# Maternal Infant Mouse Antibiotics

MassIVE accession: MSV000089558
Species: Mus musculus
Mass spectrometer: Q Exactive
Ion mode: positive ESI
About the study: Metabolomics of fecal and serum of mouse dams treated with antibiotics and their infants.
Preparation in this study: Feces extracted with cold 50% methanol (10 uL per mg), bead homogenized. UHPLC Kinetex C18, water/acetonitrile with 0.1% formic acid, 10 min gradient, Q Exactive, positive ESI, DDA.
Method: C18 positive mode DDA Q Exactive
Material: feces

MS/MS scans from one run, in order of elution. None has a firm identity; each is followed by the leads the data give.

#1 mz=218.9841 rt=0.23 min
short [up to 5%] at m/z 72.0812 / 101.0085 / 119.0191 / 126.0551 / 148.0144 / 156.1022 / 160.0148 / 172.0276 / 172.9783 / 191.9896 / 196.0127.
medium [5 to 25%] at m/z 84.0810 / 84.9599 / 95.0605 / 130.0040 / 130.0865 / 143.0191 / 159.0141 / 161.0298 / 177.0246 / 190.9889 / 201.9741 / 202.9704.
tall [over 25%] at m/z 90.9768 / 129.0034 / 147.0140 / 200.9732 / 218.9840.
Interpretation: Tentative composition C7H4N2NaO3S+. This spectrum alone may not be enough to confirm it.

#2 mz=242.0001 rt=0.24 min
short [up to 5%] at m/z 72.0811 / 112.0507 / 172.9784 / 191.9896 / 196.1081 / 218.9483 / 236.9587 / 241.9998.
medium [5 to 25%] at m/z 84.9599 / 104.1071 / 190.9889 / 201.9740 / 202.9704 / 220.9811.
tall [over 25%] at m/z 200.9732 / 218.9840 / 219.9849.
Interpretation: Reads as inorganic or metal-containing ion. Estimated probability 0.80.

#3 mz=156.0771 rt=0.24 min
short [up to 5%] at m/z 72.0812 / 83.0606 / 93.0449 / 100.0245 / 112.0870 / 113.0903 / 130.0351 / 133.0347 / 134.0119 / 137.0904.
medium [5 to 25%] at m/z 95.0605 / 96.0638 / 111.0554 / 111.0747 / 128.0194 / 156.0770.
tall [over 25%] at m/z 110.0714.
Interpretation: Likely histidine, NC(Cc1c[nH]cn1)C(=O)O (C6H9N3O2, [M+H]+). Class: Carboxylic acids and derivatives. Estimated probability 0.85.
Ranked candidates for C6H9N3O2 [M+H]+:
- histidine, NC(Cc1c[nH]cn1)C(=O)O 0.85
- something else 0.15
Peak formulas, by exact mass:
- 156.0770: C6H10N3O2+ precursor
- 111.0554: C5H7N2O+ (loss of CH3NO)
- 110.0714: C5H8N3+ histidine immonium
- 95.0605: C5H7N2+ (loss of CH3NO2)

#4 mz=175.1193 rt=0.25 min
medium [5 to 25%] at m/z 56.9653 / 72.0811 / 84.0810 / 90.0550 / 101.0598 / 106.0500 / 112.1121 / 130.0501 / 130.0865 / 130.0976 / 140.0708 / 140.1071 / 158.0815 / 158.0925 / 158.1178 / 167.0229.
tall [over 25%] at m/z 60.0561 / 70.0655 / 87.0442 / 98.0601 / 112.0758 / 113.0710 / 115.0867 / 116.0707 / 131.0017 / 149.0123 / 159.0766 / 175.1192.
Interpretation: [M+H]+ of C6H14N4O2; best candidate, uncertain: Arginine, NC(N)=NCCCC(N)C(=O)O. Estimated probability 0.58.
Ranked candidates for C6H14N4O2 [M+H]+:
- Arginine, NC(N)=NCCCC(N)C(=O)O 0.58
- 5-amino-2-(diaminomethylideneamino)pentanoic acid, NCCCC(N=C(N)N)C(=O)O 0.03
- something else 0.39
Peak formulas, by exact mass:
- 175.1192: C6H15N4O2+ precursor
- 158.0925: C6H12N3O2+ (loss of NH3)
- 130.0976: C5H12N3O+ (loss of CH3NO)
- 116.0707: C5H10NO2+ (loss of CH5N3)
- 115.0867: C5H11N2O+ (loss of CH4N2O)
- 113.0710: C5H9N2O+ (loss of CH6N2O)
- 98.0601: C5H8NO+ (loss of CH7N3O)
- 90.0550: C3H8NO2+ (loss of C3H7N3)
- 87.0442: C4H7O2+ (loss of C2H8N4)
- 84.0810: C5H10N+ (loss of CH5N3O2)
- 72.0811: C4H10N+
- 70.0655: C4H8N+

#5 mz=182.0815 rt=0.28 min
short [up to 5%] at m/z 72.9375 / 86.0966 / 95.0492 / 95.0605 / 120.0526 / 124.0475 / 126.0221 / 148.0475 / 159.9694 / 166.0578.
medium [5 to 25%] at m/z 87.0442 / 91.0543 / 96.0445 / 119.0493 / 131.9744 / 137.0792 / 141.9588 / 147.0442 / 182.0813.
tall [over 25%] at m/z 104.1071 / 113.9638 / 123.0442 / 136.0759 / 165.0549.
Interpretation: Likely Tyrosine, NC(Cc1ccc(O)cc1)C(=O)O (C9H11NO3, [M+H]+). Class: Carboxylic acids and derivatives. Estimated probability 0.86.
Ranked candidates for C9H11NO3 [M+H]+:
- Tyrosine, NC(Cc1ccc(O)cc1)C(=O)O 0.86
- something else 0.14
Peak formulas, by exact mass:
- 182.0813: C9H12NO3+ precursor
- 165.0549: C9H9O3+ (loss of NH3)
- 147.0442: C9H7O2+ (loss of H2O + NH3)
- 136.0759: C8H10NO+ tyrosine immonium
- 123.0442: C7H7O2+ (loss of C2H5NO)
- 119.0493: C8H7O+ (loss of CH5NO2)
- 96.0445: C5H6NO+ (loss of C4H6O2)
- 91.0543: C7H7+ benzyl/tropylium
- 87.0442: C4H7O2+ (loss of C5H5NO)

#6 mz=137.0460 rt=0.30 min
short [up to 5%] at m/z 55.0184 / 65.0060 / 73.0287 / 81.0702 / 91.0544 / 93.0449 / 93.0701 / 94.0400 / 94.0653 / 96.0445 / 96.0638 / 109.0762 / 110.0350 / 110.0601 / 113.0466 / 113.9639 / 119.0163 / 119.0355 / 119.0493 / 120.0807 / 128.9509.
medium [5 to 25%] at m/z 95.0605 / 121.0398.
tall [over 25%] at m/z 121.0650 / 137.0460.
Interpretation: Tentative composition C5H5N4O+.

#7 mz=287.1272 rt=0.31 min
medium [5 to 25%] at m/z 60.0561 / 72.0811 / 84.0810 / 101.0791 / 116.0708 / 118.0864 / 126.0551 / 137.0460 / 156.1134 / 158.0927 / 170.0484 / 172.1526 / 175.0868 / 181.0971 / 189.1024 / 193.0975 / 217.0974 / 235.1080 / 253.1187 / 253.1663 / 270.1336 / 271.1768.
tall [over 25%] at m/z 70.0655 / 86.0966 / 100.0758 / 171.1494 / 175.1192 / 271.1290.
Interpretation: Small ions: 171.1494 C9H19N2O+, 158.0927 C6H12N3O2+, 156.1134 C7H14N3O+, 137.0460 C5H5N4O+, 126.0551 C6H8NO2+, 118.0864 C5H12NO2+, 116.0708 C5H10NO2+, 100.0758 C5H10NO+, 86.0966 C5H12N+, 84.0810 C5H10N+, 72.0811 C4H10N+, 70.0655 C4H8N+. Formula candidates: C12H20ClN4O2+ (score 0.10, explains 88%).

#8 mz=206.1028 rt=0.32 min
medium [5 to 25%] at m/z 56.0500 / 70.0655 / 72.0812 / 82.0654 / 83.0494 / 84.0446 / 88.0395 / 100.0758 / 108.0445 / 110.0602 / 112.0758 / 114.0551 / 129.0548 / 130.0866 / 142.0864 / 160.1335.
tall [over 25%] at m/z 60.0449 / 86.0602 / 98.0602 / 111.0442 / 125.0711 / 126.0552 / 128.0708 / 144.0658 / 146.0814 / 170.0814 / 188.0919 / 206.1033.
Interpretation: The ion is C8H16NO5+. Estimated probability 1.00.
Peak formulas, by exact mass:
- 206.1033: C8H16NO5+ precursor
- 188.0919: C8H14NO4+ (loss of H2O)
- 170.0814: C8H12NO3+ (loss of 2 H2O)
- 146.0814: C6H12NO3+ (loss of C2H4O2)
- 144.0658: C6H10NO3+ (loss of C2H6O2)
- 142.0864: C7H12NO2+ (loss of CH2O2 + H2O)
- 130.0866: C6H12NO2+ (loss of C2H4O3)
- 129.0548: C6H9O3+ (loss of C2H7NO2)
- 128.0708: C6H10NO2+ (loss of C2H6O3)
- 126.0552: C6H8NO2+ (loss of C2H8O3)
- 114.0551: C5H8NO2+ (loss of C3H8O3)
- 112.0758: C6H10NO+ (loss of C2H6O4)
- 111.0442: C6H7O2+ (loss of C2H9NO3)
- 110.0602: C6H8NO+ (loss of C2H8O4)
- 108.0445: C6H6NO+ (loss of C2H10O4)
- 100.0758: C5H10NO+
- 98.0602: C5H8NO+
- 88.0395: C3H6NO2+
- 86.0602: C4H8NO+
- 84.0446: C4H6NO+
- 83.0494: C5H7O+
- 82.0654: C5H8N+
- 72.0812: C4H10N+
- 70.0655: C4H8N+
- 60.0449: C2H6NO+
- 56.0500: C3H6N+

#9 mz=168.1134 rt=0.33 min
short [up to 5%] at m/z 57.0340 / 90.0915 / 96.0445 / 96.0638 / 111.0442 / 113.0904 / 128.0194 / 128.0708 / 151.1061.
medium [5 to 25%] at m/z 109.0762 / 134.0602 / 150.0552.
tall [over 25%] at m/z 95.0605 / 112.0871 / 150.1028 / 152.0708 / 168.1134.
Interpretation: Tentatively N-[2-(1H-imidazol-5-yl)ethyl]propanamide, CCC(=O)NCCc1cnc[nH]1 or a related isomer (C8H13N3O, [M+H]+). This structure is predicted, not taken from a compound database. Class: Azoles. Estimated probability 0.73.
Ranked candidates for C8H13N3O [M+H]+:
- N-[2-(1H-imidazol-5-yl)ethyl]propanamide, CCC(=O)NCCc1cnc[nH]1 (in silico) 0.73
- something else 0.27
Peak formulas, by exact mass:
- 168.1134: C8H14N3O+ precursor
- 150.1028: C8H12N3+ (loss of H2O)
- 112.0871: C5H10N3+ (loss of C3H4O)
- 109.0762: C6H9N2+ (loss of C2H5NO)
- 95.0605: C5H7N2+ (loss of C3H7NO)

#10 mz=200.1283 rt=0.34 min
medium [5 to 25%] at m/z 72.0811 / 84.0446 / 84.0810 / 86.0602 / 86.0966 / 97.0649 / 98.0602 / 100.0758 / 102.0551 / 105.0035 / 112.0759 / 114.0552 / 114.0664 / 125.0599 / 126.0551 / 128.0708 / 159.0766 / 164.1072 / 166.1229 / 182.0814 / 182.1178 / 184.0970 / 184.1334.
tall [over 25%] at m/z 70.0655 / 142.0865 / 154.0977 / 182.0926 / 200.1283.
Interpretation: Likely formula C10H17NO3 ([M+H]+, ion C10H18NO3+). Estimated probability 0.74.
Peak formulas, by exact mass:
- 200.1283: C10H18NO3+ precursor
- 184.0970: C9H14NO3+ (loss of CH4)
- 182.1178: C10H16NO2+ (loss of H2O)
- 164.1072: C10H14NO+ (loss of 2 H2O)
- 142.0865: C7H12NO2+ (loss of C3H6O)
- 128.0708: C6H10NO2+ (loss of C4H8O)
- 126.0551: C6H8NO2+ (loss of C4H10O)
- 125.0599: C7H9O2+ (loss of C3H9NO)
- 114.0552: C5H8NO2+ (loss of C5H10O)
- 112.0759: C6H10NO+ (loss of C4H8O2)
- 102.0551: C4H8NO2+ (loss of C6H10O)
- 100.0758: C5H10NO+
- 98.0602: C5H8NO+
- 97.0649: C6H9O+
- 86.0966: C5H12N+
- 86.0602: C4H8NO+
- 84.0810: C5H10N+
- 84.0446: C4H6NO+
- 72.0811: C4H10N+
- 70.0655: C4H8N+

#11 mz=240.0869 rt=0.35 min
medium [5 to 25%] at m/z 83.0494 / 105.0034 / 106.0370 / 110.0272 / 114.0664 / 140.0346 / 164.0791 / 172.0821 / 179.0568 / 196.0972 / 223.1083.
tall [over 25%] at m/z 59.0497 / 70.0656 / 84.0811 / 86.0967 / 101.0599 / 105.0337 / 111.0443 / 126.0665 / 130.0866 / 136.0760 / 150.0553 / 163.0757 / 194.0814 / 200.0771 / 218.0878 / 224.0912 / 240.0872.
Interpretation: Likely formula C11H13NO5 ([M+H]+, ion C11H14NO5+). Estimated probability 0.75.
Peak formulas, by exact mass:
- 240.0872: C11H14NO5+ precursor
- 196.0972: C10H14NO3+ (loss of CO2)
- 194.0814: C10H12NO3+ (loss of CH2O2)
- 163.0757: C10H11O2+ (loss of CH3NO3)
- 150.0553: C8H8NO2+ (loss of C3H6O3)
- 140.0346: C6H6NO3+
- 136.0760: C8H10NO+
- 111.0443: C6H7O2+
- 105.0337: C7H5O+
- 101.0599: C5H9O2+
- 84.0811: C5H10N+
- 83.0494: C5H7O+
- 70.0656: C4H8N+
- 59.0497: C3H7O+

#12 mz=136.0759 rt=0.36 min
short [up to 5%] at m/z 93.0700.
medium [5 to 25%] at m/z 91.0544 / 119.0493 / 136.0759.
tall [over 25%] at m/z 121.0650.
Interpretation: The ion is C8H10NO+.

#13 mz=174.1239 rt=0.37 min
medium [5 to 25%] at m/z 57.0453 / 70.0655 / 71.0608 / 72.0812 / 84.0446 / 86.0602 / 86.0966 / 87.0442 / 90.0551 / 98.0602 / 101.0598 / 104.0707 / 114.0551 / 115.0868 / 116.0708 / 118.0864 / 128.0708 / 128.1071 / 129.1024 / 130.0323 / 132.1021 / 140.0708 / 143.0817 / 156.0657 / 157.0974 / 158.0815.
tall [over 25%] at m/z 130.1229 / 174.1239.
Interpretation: Likely formula C7H15N3O2 ([M+H]+, ion C7H16N3O2+). Estimated probability 0.81.
Peak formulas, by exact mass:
- 174.1239: C7H16N3O2+ precursor
- 157.0974: C7H13N2O2+ (loss of NH3)
- 143.0817: C6H11N2O2+ (loss of CH5N)
- 132.1021: C6H14NO2+ (loss of CH2N2)
- 129.1024: C6H13N2O+ (loss of CH3NO)
- 128.0708: C6H10NO2+ (loss of CH6N2)
- 118.0864: C5H12NO2+ (loss of C2H4N2)
- 116.0708: C5H10NO2+ (loss of C2H6N2)
- 115.0868: C5H11N2O+ (loss of C2H5NO)
- 114.0551: C5H8NO2+ (loss of C2H8N2)
- 104.0707: C4H10NO2+ (loss of C3H6N2)
- 101.0598: C5H9O2+ (loss of C2H7N3)
- 98.0602: C5H8NO+ (loss of C2H8N2O)
- 90.0551: C3H8NO2+ (loss of C4H8N2)
- 87.0442: C4H7O2+ (loss of C3H9N3)
- 86.0966: C5H12N+ (loss of C2H4N2O2)
- 86.0602: C4H8NO+ (loss of C3H8N2O)
- 84.0446: C4H6NO+ (loss of C3H10N2O)
- 72.0812: C4H10N+
- 71.0608: C3H7N2+
- 70.0655: C4H8N+
- 57.0453: C2H5N2+

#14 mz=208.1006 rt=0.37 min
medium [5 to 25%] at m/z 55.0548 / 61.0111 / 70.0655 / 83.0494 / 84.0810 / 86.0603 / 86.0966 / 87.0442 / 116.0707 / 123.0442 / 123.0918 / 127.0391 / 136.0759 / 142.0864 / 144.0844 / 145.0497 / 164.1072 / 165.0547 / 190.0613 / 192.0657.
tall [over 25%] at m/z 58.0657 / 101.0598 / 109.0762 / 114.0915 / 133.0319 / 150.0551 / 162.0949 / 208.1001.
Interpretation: Likely formula C8H17NO3S ([M+H]+, ion C8H18NO3S+). Class: Carboxylic acids and derivatives. Estimated probability 0.77.
Ranked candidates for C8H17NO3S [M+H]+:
- 2-(3-hydroxypropylamino)-4-methylsulfanylbutanoic acid, CSCCC(NCCCO)C(=O)O 0.39
- 2-(2-methoxyethylamino)-4-methylsulfanylbutanoic acid, COCCNC(CCSC)C(=O)O 0.06
- something else 0.55
Peak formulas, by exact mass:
- 208.1001: C8H18NO3S+ precursor
- 162.0949: C7H16NOS+ (loss of CH2O2)
- 144.0844: C7H14NS+ (loss of CH2O2 + H2O)
- 142.0864: C7H12NO2+ (loss of CH6OS)
- 136.0759: C8H10NO+ (loss of H8O2S)
- 133.0319: C5H9O2S+ (loss of C3H9NO)
- 116.0707: C5H10NO2+ (loss of C3H8OS)
- 114.0915: C6H12NO+ (loss of C2H6O2S)
- 101.0598: C5H9O2+
- 87.0442: C4H7O2+
- 86.0966: C5H12N+
- 86.0603: C4H8NO+
- 84.0810: C5H10N+
- 83.0494: C5H7O+
- 70.0655: C4H8N+
- 61.0111: C2H5S+
- 58.0657: C3H8N+
- 55.0548: C4H7+

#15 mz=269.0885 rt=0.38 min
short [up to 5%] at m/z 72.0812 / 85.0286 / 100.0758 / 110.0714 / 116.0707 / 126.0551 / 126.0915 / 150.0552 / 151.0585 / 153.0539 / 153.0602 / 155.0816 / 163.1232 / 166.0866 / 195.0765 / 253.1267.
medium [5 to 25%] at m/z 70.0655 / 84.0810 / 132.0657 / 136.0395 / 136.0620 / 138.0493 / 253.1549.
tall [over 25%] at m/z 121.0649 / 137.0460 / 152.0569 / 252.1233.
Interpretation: [M+H]+ of C10H12N4O5; best candidate, uncertain: Inosine, O=c1nc[nH]c2c1ncn2C1OC(CO)C(O)C1O. Class: Purine nucleosides. Estimated probability 0.57.
Ranked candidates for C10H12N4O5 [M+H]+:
- Inosine, O=c1nc[nH]c2c1ncn2C1OC(CO)C(O)C1O 0.57
- Allopurinol riboside, OCC1OC(n2ncc3c(O)ncnc32)C(O)C1O 0.15
- something else 0.28
Peak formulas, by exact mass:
- 137.0460: C5H5N4O+
- 136.0395: C7H6NO2+
- 132.0657: C5H10NO3+
- 126.0551: C6H8NO2+
- 121.0649: C8H9O+
- 84.0810: C5H10N+
- 70.0655: C4H8N+

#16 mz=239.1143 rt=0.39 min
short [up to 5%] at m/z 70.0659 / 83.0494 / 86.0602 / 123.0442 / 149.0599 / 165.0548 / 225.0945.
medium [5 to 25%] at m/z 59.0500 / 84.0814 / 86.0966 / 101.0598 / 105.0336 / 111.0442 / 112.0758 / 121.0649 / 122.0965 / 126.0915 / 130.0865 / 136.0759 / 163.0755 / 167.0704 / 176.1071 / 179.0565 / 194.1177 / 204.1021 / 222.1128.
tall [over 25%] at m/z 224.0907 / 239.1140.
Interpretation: Tentative composition C10H15N4O3+. This spectrum alone may not be enough to confirm it. Estimated probability 0.62.
Peak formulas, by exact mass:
- 239.1140: C10H15N4O3+ precursor
- 224.0907: C9H12N4O3+•
- 179.0565: C7H7N4O2+ (loss of C3H8O)
- 136.0759: C8H10NO+
- 130.0865: C6H12NO2+
- 126.0915: C7H12NO+
- 123.0442: C7H7O2+
- 122.0965: C8H12N+
- 121.0649: C8H9O+
- 112.0758: C6H10NO+
- 111.0442: C6H7O2+
- 105.0336: C7H5O+
- 101.0598: C5H9O2+
- 86.0966: C5H12N+
- 86.0602: C4H8NO+
- 84.0814: C5H10N+
- 83.0494: C5H7O+
- 70.0659: C4H8N+
- 59.0500: C3H7O+

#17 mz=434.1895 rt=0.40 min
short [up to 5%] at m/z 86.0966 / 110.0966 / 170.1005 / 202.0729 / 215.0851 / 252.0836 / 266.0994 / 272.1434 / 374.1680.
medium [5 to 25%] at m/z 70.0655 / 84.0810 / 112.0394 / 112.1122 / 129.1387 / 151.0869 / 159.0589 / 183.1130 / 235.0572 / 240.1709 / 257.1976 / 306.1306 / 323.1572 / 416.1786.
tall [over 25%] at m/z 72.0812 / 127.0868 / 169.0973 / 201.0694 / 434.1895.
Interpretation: Likely formula C17H31N5O4S2 ([M+H]+, ion C17H32N5O4S2+). Class: Carboxylic acids and derivatives. Estimated probability 0.87.
Peak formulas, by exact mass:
- 434.1895: C17H32N5O4S2+ precursor
- 416.1786: C17H30N5O3S2+ (loss of H2O)
- 374.1680: C15H28N5O2S2+ (loss of C2H4O2)
- 323.1572: C12H27N4O2S2+
- 306.1306: C12H24N3O2S2+
- 272.1434: C12H22N3O2S+
- 266.0994: C9H20N3O2S2+
- 257.1976: C12H25N4O2+
- 240.1709: C12H22N3O2+
- 183.1130: C9H15N2O2+
- 169.0973: C8H13N2O2+
- 159.0589: C6H11N2OS+
- 151.0869: C8H11N2O+
- 129.1387: C7H17N2+
- 127.0868: C6H11N2O+
- 112.1122: C7H14N+
- 112.0394: C5H6NO2+
- 110.0966: C7H12N+
- 86.0966: C5H12N+
- 84.0810: C5H10N+
- 72.0812: C4H10N+
- 70.0655: C4H8N+

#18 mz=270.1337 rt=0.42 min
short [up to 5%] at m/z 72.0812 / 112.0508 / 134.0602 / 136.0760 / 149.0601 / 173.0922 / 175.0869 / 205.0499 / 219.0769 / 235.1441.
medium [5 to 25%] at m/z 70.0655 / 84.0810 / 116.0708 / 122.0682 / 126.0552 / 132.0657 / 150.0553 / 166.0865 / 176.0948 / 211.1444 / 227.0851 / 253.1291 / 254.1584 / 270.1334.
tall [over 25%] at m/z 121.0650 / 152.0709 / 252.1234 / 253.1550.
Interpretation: Precursor loses H2O to 252.1234. Small ions: 166.0865 C9H12NO2+, 152.0709 C8H10NO2+, 132.0657 C5H10NO3+, 126.0552 C6H8NO2+, 121.0650 C8H9O+, 116.0708 C5H10NO2+, 84.0810 C5H10N+, 70.0655 C4H8N+.

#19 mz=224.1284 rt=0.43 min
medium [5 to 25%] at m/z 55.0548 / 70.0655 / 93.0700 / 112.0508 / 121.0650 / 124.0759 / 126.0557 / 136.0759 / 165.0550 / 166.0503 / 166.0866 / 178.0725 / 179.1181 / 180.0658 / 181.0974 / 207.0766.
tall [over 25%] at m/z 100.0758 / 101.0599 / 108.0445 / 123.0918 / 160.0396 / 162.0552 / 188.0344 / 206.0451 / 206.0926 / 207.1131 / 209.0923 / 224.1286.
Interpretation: Tentative composition C12H18NO3+. A better scan would help confirm this.
